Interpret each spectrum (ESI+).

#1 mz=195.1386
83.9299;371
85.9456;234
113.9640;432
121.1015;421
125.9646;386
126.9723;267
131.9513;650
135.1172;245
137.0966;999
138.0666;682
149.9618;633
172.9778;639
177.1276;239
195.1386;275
C12H19O2+; most likely C12H18O2 as [M+H]+. No structure assigned. It comes off at 213 s.

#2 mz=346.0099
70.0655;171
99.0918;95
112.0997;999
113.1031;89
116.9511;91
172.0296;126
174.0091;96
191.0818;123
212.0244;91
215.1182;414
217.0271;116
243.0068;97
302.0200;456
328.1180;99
Losses from the precursor: CO2 to 302.0200. Small ions: 99.0918 C5H11N2+, 70.0655 C4H8N+. No formula scored well. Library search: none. It comes off at 215 s.

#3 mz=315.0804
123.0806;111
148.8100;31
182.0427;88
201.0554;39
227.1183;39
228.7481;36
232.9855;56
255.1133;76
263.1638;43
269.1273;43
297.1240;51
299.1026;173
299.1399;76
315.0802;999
Tentative composition C16H15N2O3S+. A better scan would help confirm this. It comes off at 211 s.

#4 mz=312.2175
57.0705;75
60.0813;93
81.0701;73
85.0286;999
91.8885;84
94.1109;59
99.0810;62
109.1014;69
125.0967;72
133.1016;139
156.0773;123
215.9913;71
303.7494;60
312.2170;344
Tentative composition C17H30NO4+. (p = 0.77). It comes off at 215 s.
Peak formulas, by exact mass: m/z 57.0705 C4H9+ | m/z 60.0813 C3H10N+ | m/z 81.0701 C6H9+ | m/z 85.0286 C4H5O2+ | m/z 99.0810 C6H11O+ | m/z 109.1014 C8H13+ | m/z 125.0967 C8H13O+ | m/z 133.1016 C10H13+ | m/z 312.2170 precursor

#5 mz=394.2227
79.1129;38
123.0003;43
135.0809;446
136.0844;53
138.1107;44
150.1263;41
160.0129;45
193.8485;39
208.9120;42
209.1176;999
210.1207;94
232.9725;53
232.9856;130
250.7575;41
Tentatively Bisphenol A bis(2,3-dihydroxypropyl) ether, CC(C)(c1ccc(OCC(O)CO)cc1)c1ccc(OCC(O)CO)cc1 (C21H28O6, [M+NH4]+). A better scan would help confirm this. (p = 0.66). It comes off at 213 s.
Chance of each structure for C21H28O6 [M+NH4]+: 0.66 Bisphenol A bis(2,3-dihydroxypropyl) ether, CC(C)(c1ccc(OCC(O)CO)cc1)c1ccc(OCC(O)CO)cc1 | 0.34 other
Peak formulas, by exact mass: m/z 135.0809 C9H11O+ | m/z 209.1176 C12H17O3+

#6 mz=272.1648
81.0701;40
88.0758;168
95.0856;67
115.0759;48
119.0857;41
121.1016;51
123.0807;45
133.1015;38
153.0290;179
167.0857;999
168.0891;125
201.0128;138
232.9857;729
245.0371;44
The ion is C17H22NO2+. Some main peaks are unassigned, so the spectrum may be mixed. It comes off at 214 s.

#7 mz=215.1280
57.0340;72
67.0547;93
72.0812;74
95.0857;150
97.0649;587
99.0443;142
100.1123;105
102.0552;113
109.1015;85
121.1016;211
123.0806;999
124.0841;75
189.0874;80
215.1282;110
C11H19O4+; most likely C11H18O4 as [M+H]+. No structure assigned. (p = 0.87). It comes off at 212 s.
Peak formulas, by exact mass: m/z 57.0340 C3H5O+ | m/z 67.0547 C5H7+ | m/z 95.0857 C7H11+ | m/z 97.0649 C6H9O+ | m/z 99.0443 C5H7O2+ | m/z 109.1015 C8H13+ | m/z 121.1016 C9H13+ (C2H6O4 lost) | m/z 123.0806 C8H11O+ (C3H8O3 lost) | m/z 215.1282 precursor

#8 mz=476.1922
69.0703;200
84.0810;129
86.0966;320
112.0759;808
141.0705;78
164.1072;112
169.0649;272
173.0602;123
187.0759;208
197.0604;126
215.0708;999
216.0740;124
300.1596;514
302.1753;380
C24H30NO9+; most likely C24H29NO9 as [M+H]+. No structure assigned. (p = 0.83). It comes off at 215 s.
Peak formulas, by exact mass: m/z 69.0703 C5H9+ | m/z 84.0810 C5H10N+ | m/z 86.0966 C5H12N+ | m/z 112.0759 C6H10NO+ | m/z 141.0705 C11H9+ | m/z 164.1072 C10H14NO+ | m/z 169.0649 C12H9O+ | m/z 173.0602 C11H9O2+ | m/z 187.0759 C12H11O2+ | m/z 197.0604 C13H9O2+ | m/z 215.0708 C13H11O3+ | m/z 300.1596 C18H22NO3+ | m/z 302.1753 C18H24NO3+

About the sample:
Organism: Homo sapiens
Acquired on: Q Exactive
Study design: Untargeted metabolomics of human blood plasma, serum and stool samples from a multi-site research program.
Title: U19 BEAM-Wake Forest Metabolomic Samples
Keywords: Serum, Plasma, Fecal
Accession: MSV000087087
